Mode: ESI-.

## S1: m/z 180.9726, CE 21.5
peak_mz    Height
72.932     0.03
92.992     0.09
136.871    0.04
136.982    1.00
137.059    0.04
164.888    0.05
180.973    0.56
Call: Reads as inorganic or metal-containing ion. Confidence 0.80. Retention time: 40.4 min.

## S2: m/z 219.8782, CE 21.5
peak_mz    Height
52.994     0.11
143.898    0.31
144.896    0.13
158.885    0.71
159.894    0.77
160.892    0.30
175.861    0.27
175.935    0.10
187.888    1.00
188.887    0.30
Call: Reads as inorganic or metal-containing ion. Confidence 0.80. Retention time: 40.4 min.

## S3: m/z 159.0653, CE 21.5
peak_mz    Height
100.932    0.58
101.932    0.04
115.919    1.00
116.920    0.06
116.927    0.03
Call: Reads as inorganic or metal-containing ion. Confidence 0.80. The spectrum may be mixed. Retention time: 40.4 min.

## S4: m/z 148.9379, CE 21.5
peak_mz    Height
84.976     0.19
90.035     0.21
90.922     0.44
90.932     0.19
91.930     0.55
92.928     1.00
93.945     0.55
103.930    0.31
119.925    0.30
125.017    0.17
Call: Reads as inorganic or metal-containing ion. Confidence 0.80. The spectrum may be mixed. Retention time: 40.4 min.

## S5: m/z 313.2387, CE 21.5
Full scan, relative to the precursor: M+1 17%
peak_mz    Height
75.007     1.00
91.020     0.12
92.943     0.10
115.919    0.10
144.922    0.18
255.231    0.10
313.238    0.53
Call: Likely formula C18H34O4 ([M-H]-, ion C18H33O4-). Much of the strong signal is not assigned to this ion. Retention time: 40.4 min.

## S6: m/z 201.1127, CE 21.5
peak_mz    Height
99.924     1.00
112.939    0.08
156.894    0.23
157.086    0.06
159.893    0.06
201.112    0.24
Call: Reads as inorganic or metal-containing ion. A better scan would help confirm this. Confidence 0.78. The spectrum may be mixed. Retention time: 40.5 min.

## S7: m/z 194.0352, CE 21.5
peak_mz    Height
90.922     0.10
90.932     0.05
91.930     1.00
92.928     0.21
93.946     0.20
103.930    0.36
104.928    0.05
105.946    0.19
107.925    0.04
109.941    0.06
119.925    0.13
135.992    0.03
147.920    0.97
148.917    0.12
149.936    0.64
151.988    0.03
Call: Reads as inorganic or metal-containing ion. Confidence 0.80. The spectrum may be mixed. Retention time: 40.5 min.

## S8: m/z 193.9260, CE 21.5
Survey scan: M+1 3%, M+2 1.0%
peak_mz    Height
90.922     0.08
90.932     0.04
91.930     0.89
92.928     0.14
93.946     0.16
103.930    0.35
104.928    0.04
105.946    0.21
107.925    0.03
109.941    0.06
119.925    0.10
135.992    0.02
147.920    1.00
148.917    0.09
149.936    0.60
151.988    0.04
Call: Reads as inorganic or metal-containing ion. Confidence 0.80. Retention time: 40.5 min.

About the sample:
Species: Solanum lycopersicum
Instrument: Thermo Q Exactive Plus Orbitrap
Preparation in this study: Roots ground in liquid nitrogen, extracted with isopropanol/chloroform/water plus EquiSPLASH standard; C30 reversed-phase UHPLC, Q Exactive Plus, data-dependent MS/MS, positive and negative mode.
Strain: Moneymaker
Method: C30 reversed phase, negative mode
Treatment: control (no waterlogging)
Material: roots
Extract: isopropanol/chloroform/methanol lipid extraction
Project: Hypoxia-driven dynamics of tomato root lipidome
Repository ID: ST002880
